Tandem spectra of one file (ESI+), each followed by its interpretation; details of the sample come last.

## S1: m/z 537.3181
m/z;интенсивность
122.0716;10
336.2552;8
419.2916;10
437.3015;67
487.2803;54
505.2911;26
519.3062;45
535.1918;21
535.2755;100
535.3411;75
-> Best ion formula, uncertain: C31H46NaO6+. It comes off at 246 s.

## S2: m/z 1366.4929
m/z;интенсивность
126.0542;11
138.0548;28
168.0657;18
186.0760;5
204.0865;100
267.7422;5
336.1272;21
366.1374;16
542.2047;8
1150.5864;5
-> Small ions: 168.0657 C8H10NO3+, 138.0548 C7H8NO2+. It comes off at 71 s.

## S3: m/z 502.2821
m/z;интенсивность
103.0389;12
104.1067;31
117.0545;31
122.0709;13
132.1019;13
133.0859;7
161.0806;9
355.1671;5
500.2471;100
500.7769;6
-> Small ions: 132.1019 C6H14NO2+, 122.0709 C6H8N3+, 117.0545 C5H9O3+, 104.1067 C5H14NO+, 103.0389 C4H7O3+. Commonly read as 104.1067 (choline), though other structures fit. It comes off at 229 s.

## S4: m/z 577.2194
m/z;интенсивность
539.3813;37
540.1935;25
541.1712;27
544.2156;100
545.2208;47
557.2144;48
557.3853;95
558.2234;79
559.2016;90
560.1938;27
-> Neutral losses: NH3 to 560.1938, HF to 557.2144. It comes off at 189 s.

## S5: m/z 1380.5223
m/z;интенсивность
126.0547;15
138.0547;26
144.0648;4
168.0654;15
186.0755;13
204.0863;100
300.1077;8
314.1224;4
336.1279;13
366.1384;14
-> Small ions: 168.0654 C8H10NO3+, 138.0547 C7H8NO2+, 126.0547 C6H8NO2+. It comes off at 150 s.

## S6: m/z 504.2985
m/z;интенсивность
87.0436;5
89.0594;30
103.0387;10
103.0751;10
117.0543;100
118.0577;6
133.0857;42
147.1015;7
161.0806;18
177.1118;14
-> [M+NH4]+ of C21H42O12, probably COC(=O)COCCOCCOCCOCCOCCOCCOCCOCCOCCO. Class: Carboxylic acids and derivatives. Confidence 0.77. It comes off at 230 s.
Candidates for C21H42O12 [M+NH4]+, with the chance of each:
- COC(=O)COCCOCCOCCOCCOCCOCCOCCOCCOCCO (0.77)
- something else (0.23)
Peak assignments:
- 87.0436: C4H7O2+
- 89.0594: C4H9O2+ (piece *CCOCCO)
- 103.0387: C4H7O3+
- 103.0751: C5H11O2+
- 117.0543: C5H9O3+
- 147.1015: C7H15O3+
- 161.0806: C7H13O4+
- 177.1118: C8H17O4+ (piece *CCOCCOCCOCCO)

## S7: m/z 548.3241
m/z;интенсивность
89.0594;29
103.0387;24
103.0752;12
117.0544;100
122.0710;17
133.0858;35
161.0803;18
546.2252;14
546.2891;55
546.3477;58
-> Small ions: 122.0710 C6H8N3+, 117.0544 C5H9O3+, 103.0752 C5H11O2+, 103.0387 C4H7O3+, 89.0594 C4H9O2+. Commonly read as 89.0594 (polyethylene glycol unit), though other structures fit. It comes off at 235 s.

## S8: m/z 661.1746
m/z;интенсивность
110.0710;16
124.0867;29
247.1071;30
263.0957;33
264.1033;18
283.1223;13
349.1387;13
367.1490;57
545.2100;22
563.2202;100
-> Small ions: 124.0867 C6H10N3+, 110.0710 C5H8N3+. Commonly read as 110.0710 (histidine immonium), though other structures fit. It comes off at 66 s.

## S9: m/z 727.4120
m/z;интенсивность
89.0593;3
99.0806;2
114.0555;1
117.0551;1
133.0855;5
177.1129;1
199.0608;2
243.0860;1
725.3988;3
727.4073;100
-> C32H64NaO16+; most likely C32H64O16 as [M+Na]+. No structure assigned. This ion alone may not settle the call. Confidence 0.83. It comes off at 301 s.
Peak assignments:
- 89.0593: C4H9O2+
- 99.0806: C6H11O+
- 117.0551: C5H9O3+
- 243.0860: C11H15O6+
- 727.4073: C32H64NaO16+ precursor

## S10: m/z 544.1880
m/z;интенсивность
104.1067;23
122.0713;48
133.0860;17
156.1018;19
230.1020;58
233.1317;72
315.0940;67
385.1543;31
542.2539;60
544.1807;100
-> Small ions: 156.1018 C8H14NO2+, 104.1067 C5H14NO+. Commonly read as 104.1067 (choline), though other structures fit. It comes off at 194 s.

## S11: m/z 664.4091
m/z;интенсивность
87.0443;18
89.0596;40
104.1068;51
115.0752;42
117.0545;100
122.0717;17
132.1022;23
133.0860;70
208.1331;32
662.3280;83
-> Small ions: 132.1022 C6H14NO2+, 117.0545 C5H9O3+, 115.0752 C6H11O2+, 104.1068 C5H14NO+, 89.0596 C4H9O2+, 87.0443 C4H7O2+. Commonly read as 104.1068 (choline), 89.0596 (polyethylene glycol unit), though other structures fit. It comes off at 286 s.

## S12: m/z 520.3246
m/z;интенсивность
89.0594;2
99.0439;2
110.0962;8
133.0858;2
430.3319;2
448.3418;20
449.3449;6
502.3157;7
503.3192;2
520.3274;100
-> Small ions: 110.0962 C7H12N+, 99.0439 C5H7O2+, 89.0594 C4H9O2+. Ranked ion formulas (unconfirmed): C29H46NO7+ 0.44. It comes off at 298 s.

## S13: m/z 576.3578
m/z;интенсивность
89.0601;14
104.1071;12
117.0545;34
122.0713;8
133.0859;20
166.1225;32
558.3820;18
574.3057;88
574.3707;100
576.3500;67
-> Small ions: 166.1225 C10H16NO+, 117.0545 C5H9O3+, 104.1071 C5H14NO+, 89.0601 C4H9O2+. It comes off at 280 s.

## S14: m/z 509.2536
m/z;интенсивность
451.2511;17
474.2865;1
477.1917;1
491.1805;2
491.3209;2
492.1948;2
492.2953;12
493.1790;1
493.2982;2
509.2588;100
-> [M+Na]+ of C21H42O12; best candidate, uncertain: COC(=O)COCCOCCOCCOCCOCCOCCOCCOCCOCCO. This ion alone may not settle the call. Confidence 0.56. It comes off at 231 s.

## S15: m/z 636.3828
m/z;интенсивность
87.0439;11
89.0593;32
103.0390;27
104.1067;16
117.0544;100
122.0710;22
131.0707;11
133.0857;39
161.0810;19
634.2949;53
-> Small ions: 131.0707 C6H11O3+, 122.0710 C6H8N3+, 117.0544 C5H9O3+, 104.1067 C5H14NO+, 103.0390 C4H7O3+, 89.0593 C4H9O2+, 87.0439 C4H7O2+. Commonly read as 104.1067 (choline), 89.0593 (polyethylene glycol unit), though other structures fit. It comes off at 247 s.

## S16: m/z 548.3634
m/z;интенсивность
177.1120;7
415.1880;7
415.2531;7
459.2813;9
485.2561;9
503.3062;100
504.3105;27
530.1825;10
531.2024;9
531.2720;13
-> C24H54NO12+; most likely C24H50O12 as [M+NH4]+. No structure assigned. A better scan would help confirm this. Confidence 0.88. It comes off at 201 s.
Candidates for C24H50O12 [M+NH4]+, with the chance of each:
- CCOCCOCCOCCOCCOCCOCCOCCOCCOCCOCCOCCO (in silico) (0.12)
- something else (0.88)
Peak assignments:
- 177.1120: C8H17O4+
- 415.2531: C18H39O10+ (loss of C6H15NO2)
- 503.3062: C22H47O12+ (loss of C2H7N)

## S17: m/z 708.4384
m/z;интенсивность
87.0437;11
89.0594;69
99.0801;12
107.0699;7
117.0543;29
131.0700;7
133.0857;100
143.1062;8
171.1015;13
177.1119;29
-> Best ion formula, uncertain: C31H66NO16+. Confidence 0.77. It comes off at 297 s.
Peak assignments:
- 87.0437: C4H7O2+
- 89.0594: C4H9O2+
- 99.0801: C6H11O+
- 107.0699: C4H11O3+
- 117.0543: C5H9O3+
- 131.0700: C6H11O3+
- 143.1062: C8H15O2+
- 171.1015: C9H15O3+
- 177.1119: C8H17O4+

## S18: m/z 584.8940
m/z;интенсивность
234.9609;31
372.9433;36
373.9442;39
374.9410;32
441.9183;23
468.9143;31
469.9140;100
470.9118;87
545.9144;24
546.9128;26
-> Reads as inorganic or metal-containing ion. Confidence 0.80. It comes off at 40 s.

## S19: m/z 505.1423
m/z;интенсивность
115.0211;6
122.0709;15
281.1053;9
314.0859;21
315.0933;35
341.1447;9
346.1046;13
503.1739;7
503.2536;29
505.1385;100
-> Small ions: 122.0709 C6H8N3+. It comes off at 116 s.

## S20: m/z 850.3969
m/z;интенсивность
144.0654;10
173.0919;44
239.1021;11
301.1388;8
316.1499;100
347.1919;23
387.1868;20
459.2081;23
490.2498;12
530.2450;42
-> Small ions: 173.0919 C7H13N2O3+, 144.0654 C6H10NO3+. It comes off at 168 s.

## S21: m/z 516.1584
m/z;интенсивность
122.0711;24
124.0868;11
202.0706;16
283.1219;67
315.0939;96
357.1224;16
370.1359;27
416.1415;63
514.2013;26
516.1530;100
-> Small ions: 124.0868 C6H10N3+, 122.0711 C6H8N3+. It comes off at 157 s.

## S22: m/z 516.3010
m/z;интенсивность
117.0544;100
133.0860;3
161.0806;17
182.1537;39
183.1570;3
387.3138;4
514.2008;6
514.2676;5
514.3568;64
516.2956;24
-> Best ion formula, uncertain: C22H46NO12+. This spectrum alone may not be enough to confirm it. Confidence 0.61. It comes off at 256 s.
Peak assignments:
- 117.0544: C5H9O3+
- 161.0806: C7H13O4+
- 182.1537: C11H20NO+
- 516.2956: C22H46NO12+ precursor

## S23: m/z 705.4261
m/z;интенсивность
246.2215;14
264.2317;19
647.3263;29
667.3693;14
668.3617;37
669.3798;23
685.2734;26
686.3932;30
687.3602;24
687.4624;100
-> Ion formula C32H65O16+; adduct and structure open. This ion alone may not settle the call. Much of the strong signal is not assigned to this ion. It comes off at 303 s.

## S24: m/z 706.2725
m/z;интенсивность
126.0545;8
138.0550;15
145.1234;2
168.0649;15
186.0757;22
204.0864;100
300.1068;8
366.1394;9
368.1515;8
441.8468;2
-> [M+H]+ of C27H47NO20; a weak lead is CC(=O)NC1C(OC2C(O)C(CO)OC(OC3C(CO)OC(C)C(O)C3O)C2O)OC(CO)C(OC2OC(CO)C(O)C(O)C2O)C1O or something close to it. Confidence 0.50. It comes off at 89 s.
Peak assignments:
- 126.0545: C6H8NO2+
- 138.0550: C7H8NO2+
- 168.0649: C8H10NO3+
- 186.0757: C8H12NO4+
- 204.0864: C8H14NO5+
- 300.1068: C13H18NO7+
- 366.1394: C14H24NO10+

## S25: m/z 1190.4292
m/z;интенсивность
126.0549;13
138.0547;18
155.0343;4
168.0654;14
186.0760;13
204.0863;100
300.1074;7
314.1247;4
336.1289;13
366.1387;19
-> Small ions: 168.0654 C8H10NO3+, 138.0547 C7H8NO2+, 126.0549 C6H8NO2+. It comes off at 65 s.

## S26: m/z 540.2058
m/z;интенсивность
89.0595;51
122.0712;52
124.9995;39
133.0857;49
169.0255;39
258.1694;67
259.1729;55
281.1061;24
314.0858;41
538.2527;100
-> Small ions: 89.0595 C4H9O2+. Commonly read as 89.0595 (polyethylene glycol unit), though other structures fit. It comes off at 198 s.

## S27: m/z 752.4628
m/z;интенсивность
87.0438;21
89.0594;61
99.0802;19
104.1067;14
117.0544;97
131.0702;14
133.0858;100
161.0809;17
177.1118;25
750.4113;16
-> C33H70NO17+; most likely C33H66O17 as [M+NH4]+. No structure assigned. Confidence 0.83. It comes off at 295 s.
Peak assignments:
- 87.0438: C4H7O2+
- 89.0594: C4H9O2+
- 99.0802: C6H11O+
- 117.0544: C5H9O3+
- 131.0702: C6H11O3+
- 161.0809: C7H13O4+
- 177.1118: C8H17O4+

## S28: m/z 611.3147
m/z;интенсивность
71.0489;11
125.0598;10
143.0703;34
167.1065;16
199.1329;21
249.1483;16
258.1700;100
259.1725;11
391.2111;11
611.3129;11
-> Small ions: 143.0703 C7H11O3+, 125.0598 C7H9O2+, 71.0489 C4H7O+. It comes off at 171 s.

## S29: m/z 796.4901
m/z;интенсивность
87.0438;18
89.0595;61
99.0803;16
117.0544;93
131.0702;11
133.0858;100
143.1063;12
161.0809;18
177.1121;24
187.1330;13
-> Best ion formula, uncertain: C35H74NO18+. Confidence 0.55. It comes off at 300 s.
Peak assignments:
- 87.0438: C4H7O2+
- 89.0595: C4H9O2+
- 99.0803: C6H11O+
- 117.0544: C5H9O3+
- 131.0702: C6H11O3+
- 143.1063: C8H15O2+
- 161.0809: C7H13O4+
- 177.1121: C8H17O4+
- 187.1330: C10H19O3+

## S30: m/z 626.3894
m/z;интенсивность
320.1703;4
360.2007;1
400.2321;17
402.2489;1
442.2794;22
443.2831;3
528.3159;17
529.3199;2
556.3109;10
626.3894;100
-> Ranked ion formulas (unconfirmed): C33H56NO10+ 0.63. Assuming C33H56NO10+: fragments: 556.3109 C28H46NO10+, 528.3159 C27H46NO9+, 442.2794 C23H40NO7+, 402.2489 C20H36NO7+, 400.2321 C20H34NO7+, 360.2007 C17H30NO7+, 320.1703 C14H26NO7+. It comes off at 294 s.

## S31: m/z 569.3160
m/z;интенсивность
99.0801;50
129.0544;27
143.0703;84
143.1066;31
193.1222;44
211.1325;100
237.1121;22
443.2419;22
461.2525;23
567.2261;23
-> Small ions: 143.1066 C8H15O2+, 143.0703 C7H11O3+, 129.0544 C6H9O3+. It comes off at 177 s.

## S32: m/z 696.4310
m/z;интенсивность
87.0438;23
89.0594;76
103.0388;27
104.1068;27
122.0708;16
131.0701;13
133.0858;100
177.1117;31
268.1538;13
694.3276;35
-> Small ions: 131.0701 C6H11O3+, 122.0708 C6H8N3+, 104.1068 C5H14NO+, 103.0388 C4H7O3+, 89.0594 C4H9O2+, 87.0438 C4H7O2+. Commonly read as 104.1068 (choline), 89.0594 (polyethylene glycol unit), though other structures fit. It comes off at 224 s.

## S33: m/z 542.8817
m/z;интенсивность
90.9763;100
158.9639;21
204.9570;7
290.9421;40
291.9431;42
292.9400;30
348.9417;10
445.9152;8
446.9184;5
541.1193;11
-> Reads as inorganic or metal-containing ion. Confidence 0.65. It comes off at 43 s.

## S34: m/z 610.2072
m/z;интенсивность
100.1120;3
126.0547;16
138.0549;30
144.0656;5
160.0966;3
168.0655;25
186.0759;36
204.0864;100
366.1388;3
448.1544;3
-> Best ion formula, uncertain: C23H36N3O16+. Confidence 0.73. It comes off at 64 s.
Peak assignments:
- 126.0547: C6H8NO2+
- 138.0549: C7H8NO2+
- 144.0656: C6H10NO3+
- 168.0655: C8H10NO3+
- 186.0759: C8H12NO4+
- 204.0864: C8H14NO5+

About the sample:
Source: Ostreopsis
Instrument: LTQ Orbitrap Elite
Run details: material: culture supernatant; method: HCD 25 fragmentation; extract: PPL solid phase extraction at pH 2
Data set: Non-targted LC-MS/MS of Ostreopsis exometabolome from culture PPL extracts and PLTX standard
